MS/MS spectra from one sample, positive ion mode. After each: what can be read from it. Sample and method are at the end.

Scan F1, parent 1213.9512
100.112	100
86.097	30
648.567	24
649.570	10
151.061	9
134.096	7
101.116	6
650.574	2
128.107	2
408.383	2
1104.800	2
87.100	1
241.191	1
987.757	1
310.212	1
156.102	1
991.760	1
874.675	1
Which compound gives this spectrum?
Small ions: 134.096 C9H12N+, 100.112 C6H14N+, 86.097 C5H12N+. Elutes at 10.4 min.

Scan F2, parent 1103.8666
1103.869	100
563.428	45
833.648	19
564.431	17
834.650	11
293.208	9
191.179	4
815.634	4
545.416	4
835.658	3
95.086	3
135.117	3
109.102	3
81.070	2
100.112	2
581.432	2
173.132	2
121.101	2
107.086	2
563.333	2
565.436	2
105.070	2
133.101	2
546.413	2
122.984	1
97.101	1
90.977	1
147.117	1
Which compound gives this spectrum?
Small ions: 109.102 C8H13+, 100.112 C6H14N+, 95.086 C7H11+, 81.070 C6H9+. Elutes at 10.4 min.

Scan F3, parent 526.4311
89.060	100
133.086	50
74.097	14
216.812	10
177.112	9
60.045	7
90.063	6
57.071	6	C4H9+
327.200	6
508.505	5
95.086	5	C7H11+
284.294	5
509.508	5
71.086	4	C5H11+
81.070	4
109.101	3
270.278	3
87.045	3
67.055	3
90.977	3
69.070	3
83.086	3
266.283	3
303.320	3
242.247	3
134.089	2
239.148	2
252.268	2
Annotation?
Ion formula probably C27H60NO8+. Likely class: Organooxygen compounds. Elutes at 10.4 min.
Chance of each structure for C27H56O8 [M+NH4]+: 0.24 CCCCCCCCCCCCCOCCOCCOCCOCCOCCOCCOCCO; 0.03 CC(C)CCCCCCCCCCOCCOCCOCCOCCOCCOCCOCCO; 0.03 CCCCCCCCCCCC(C)OCCOCCOCCOCCOCCOCCOCCO (in silico); 0.70 none of these

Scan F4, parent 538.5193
264.268	100
89.060	86
74.097	60	C4H12N+
133.086	45
265.272	21
282.278	17
57.071	12	C4H9+
159.113	11
283.282	11
82.066	9	C5H8N+
177.112	9
141.102	9
252.269	8	C17H34N+
71.086	7	C5H11+
81.070	4	C6H9+
160.116	4
327.200	4
69.070	4
93.070	4
56.050	4
208.206	4
85.102	4
95.086	4
67.055	4
83.086	4
73.029	3
87.045	3
75.100	3
What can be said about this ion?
The ion is C34H68NO3+. Elutes at 10.4 min.

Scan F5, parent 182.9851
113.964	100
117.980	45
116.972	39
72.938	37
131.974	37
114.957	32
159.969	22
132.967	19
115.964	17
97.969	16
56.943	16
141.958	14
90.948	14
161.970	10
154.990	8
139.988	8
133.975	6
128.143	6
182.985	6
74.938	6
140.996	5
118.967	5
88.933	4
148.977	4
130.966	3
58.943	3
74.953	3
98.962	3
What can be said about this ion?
Reads as inorganic or metal-containing ion. Elutes at 10.4 min.

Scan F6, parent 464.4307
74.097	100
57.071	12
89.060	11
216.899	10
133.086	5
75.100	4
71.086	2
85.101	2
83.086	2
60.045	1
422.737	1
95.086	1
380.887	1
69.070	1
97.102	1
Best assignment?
Small ions: 89.060 C4H9O2+, 74.097 C4H12N+. Elutes at 10.4 min.

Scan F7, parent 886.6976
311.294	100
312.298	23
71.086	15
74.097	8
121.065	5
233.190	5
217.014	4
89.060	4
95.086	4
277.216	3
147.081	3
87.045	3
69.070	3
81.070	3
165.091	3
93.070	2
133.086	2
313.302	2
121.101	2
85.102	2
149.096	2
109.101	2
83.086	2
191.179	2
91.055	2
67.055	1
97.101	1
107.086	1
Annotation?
Likely formula C50H92O11 ([M+NH4]+, ion C50H96NO11+). Elutes at 10.4 min.

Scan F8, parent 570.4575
89.060	100	C4H9O2+
133.086	49	C6H13O3+
74.097	18
177.112	10	C8H17O4+
57.070	6	C4H9+
87.044	6	C4H7O2+
60.045	6
134.089	4
90.063	4
71.086	3
303.350	3
81.070	3
371.229	3
95.086	3
303.310	2
97.101	2
552.538	2
149.060	2
73.065	2
83.086	2
67.054	2
107.086	2
130.086	2
107.070	1
104.041	1
131.068	1
62.974	1
85.102	1
What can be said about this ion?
Likely formula C29H60O9 ([M+NH4]+, ion C29H64NO9+). Likely class: Organooxygen compounds. Elutes at 10.4 min.
Chance of each structure for C29H60O9 [M+NH4]+: 0.19 CCCCCCCCCCCCCOCCOCCOCCOCCOCCOCCOCCOCCO; 0.81 none of these

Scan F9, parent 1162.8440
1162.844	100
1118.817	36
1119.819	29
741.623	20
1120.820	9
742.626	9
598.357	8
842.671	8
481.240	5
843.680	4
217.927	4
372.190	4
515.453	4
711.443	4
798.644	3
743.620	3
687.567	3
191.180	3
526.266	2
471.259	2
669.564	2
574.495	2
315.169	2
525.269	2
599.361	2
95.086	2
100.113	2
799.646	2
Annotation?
Small ions: 100.113 C6H14N+, 95.086 C7H11+. Elutes at 10.4 min.

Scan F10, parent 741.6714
74.097	100	C4H12N+
650.571	44
60.045	36	C2H6NO+
57.071	27	C4H9+
651.576	25
95.086	19	C7H11+
71.086	18	C5H11+
81.070	17	C6H9+
69.070	13	C5H9+
155.143	10	C10H19O+
135.116	9	C10H15+
142.087	9	C7H12NO2+
109.101	9	C8H13+
67.055	8	C5H7+
123.116	7	C9H15+
294.242	7
85.101	7	C6H13+
105.070	6	C8H9+
93.070	6	C7H9+
83.086	6	C6H11+
107.086	6	C8H11+
141.127	5	C9H17O+
147.116	5
119.085	5	C9H11+
97.101	5	C7H13+
330.261	5
124.075	5	C7H10NO+
79.055	5	C6H7+
What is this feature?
Ion formula probably C44H89N2O6+. Another ion of the same compound would help confirm this. Elutes at 10.4 min.

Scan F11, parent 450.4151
74.097	100
89.060	53
133.086	26
239.149	11
57.071	11	C4H9+
75.100	7
71.086	3
177.112	3
90.064	2
85.102	2
151.096	2
87.044	2
73.029	2
154.115	2
195.123	1
95.086	1
69.070	1
109.101	1
116.948	1
Identity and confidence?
Ion formula probably C25H56NO5+. Elutes at 10.5 min.

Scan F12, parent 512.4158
89.060	100	C4H9O2+
133.086	49	C6H13O3+
74.097	30
216.953	18
177.112	11	C8H17O4+
57.071	9	C4H9+
327.201	6	C14H31O8+
90.063	5
71.086	5	C5H11+
87.045	4	C4H7O2+
107.071	3
283.172	3
303.317	3
85.102	3
303.349	3
134.089	3
200.003	2
108.103	2
75.100	2
69.071	2
142.070	2
What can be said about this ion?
Ion formula probably C26H58NO8+. Likely class: Organooxygen compounds. Elutes at 10.5 min.

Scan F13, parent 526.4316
89.060	100
133.086	52
74.097	17
177.112	11
57.070	5	C4H9+
327.201	5
87.044	4	C4H7O2+
90.063	4
134.089	4
71.086	4
508.508	2
81.070	2
69.070	2
95.086	2
57.034	2
85.101	1
60.045	1
283.174	1
276.267	1
239.149	1
270.279	1
97.102	1
59.050	1
109.102	1
Identity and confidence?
Ion formula probably C27H60NO8+. Likely class: Organooxygen compounds. Elutes at 10.5 min.
Chance of each structure for C27H56O8 [M+NH4]+: 0.24 CCCCCCCCCCCCCOCCOCCOCCOCCOCCOCCOCCO; 0.03 CC(C)CCCCCCCCCCOCCOCCOCCOCCOCCOCCOCCO; 0.03 CCCCCCCCCCCC(C)OCCOCCOCCOCCOCCOCCOCCO (in silico); 0.70 none of these

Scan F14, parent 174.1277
174.128	100	precursor
132.081	23	C9H10N+
118.065	7	C8H8N+
145.088	6	C10H11N+•
159.104	6	C11H13N+•
148.097	4
158.096	3	C11H12N+
106.065	2	C7H8N+
104.071	2
144.081	2	C10H10N+
120.081	2	C8H10N+
121.102	2	C9H13+
133.085	2
57.070	2	C4H9+
158.081	2
83.031	1
Annotation?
[M+H]+ of C12H15N, probably 2,2,4-Trimethyl-1,2-dihydroquinoline, CC1=CC(C)(C)Nc2ccccc21. Likely class: Quinolines and derivatives. Elutes at 10.5 min.
Chance of each structure for C12H15N [M+H]+: 0.84 2,2,4-Trimethyl-1,2-dihydroquinoline, CC1=CC(C)(C)Nc2ccccc21; 0.16 none of these

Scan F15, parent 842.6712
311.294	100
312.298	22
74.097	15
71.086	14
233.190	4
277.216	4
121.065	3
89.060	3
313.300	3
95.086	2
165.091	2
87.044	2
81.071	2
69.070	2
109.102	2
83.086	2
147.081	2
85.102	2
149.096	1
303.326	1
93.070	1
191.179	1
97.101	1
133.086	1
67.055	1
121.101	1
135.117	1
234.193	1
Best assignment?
Ion formula probably C48H92NO10+. This scan alone may not settle the call. Elutes at 10.5 min.

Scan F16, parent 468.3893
89.060	100
133.086	47
74.097	32
283.175	14	C12H27O7+
216.888	11
177.112	9
216.914	9
57.071	6	C4H9+
90.064	6
303.319	5
87.044	5	C4H7O2+
95.086	4	C7H11+
129.988	4
69.070	4
109.102	3
85.101	3
134.089	3
303.353	3
339.248	3
409.460	2
97.102	2
71.086	2
81.070	2
73.999	2
Best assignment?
Ion formula probably C24H54NO7+. Likely class: Organooxygen compounds. Elutes at 10.5 min.

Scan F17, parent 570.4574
89.060	100	C4H9O2+
133.086	49	C6H13O3+
74.097	19
177.112	11	C8H17O4+
303.335	6
57.071	5	C4H9+
87.045	5	C4H7O2+
90.063	5
134.089	3
71.086	3
371.228	3
95.086	3
60.045	2
85.102	2
130.086	2
73.066	2
109.101	2
221.136	2
137.021	1
135.117	1
276.310	1
210.963	1
107.070	1
528.057	1
Which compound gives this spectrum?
Likely formula C29H60O9 ([M+NH4]+, ion C29H64NO9+). Likely class: Organooxygen compounds. Elutes at 10.5 min.
Chance of each structure for C29H60O9 [M+NH4]+: 0.19 CCCCCCCCCCCCCOCCOCCOCCOCCOCCOCCOCCOCCO; 0.81 none of these

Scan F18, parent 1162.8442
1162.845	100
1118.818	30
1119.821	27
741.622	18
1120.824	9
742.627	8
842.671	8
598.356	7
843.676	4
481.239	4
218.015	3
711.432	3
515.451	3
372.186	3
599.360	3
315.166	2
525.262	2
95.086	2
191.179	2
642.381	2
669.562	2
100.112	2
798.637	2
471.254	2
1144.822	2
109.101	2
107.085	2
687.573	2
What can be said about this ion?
Small ions: 109.101 C8H13+, 107.085 C8H11+, 100.112 C6H14N+, 95.086 C7H11+. Elutes at 10.5 min.

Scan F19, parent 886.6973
311.294	100	C20H39O2+
312.298	23
74.097	22
71.086	13	C5H11+
95.086	6	C7H11+
121.065	5	C8H9O+
81.070	5	C6H9+
89.060	4
147.080	4
233.190	4
277.216	4
149.096	3
191.179	3
69.070	3
135.080	3
83.086	3
779.560	3
121.101	2
109.101	2
85.102	2
87.044	2
303.322	2
313.302	2
97.102	2
135.117	2
93.070	2
133.086	2
119.086	2
What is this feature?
Ion formula probably C50H96NO11+. Elutes at 10.5 min.

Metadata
Mass spectrometer: Q Exactive HF
Study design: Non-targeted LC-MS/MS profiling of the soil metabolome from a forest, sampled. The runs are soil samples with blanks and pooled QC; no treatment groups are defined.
Sample: run type: blank
Project: Tuebingen Forest Soil Meta-Metabolome
Accession: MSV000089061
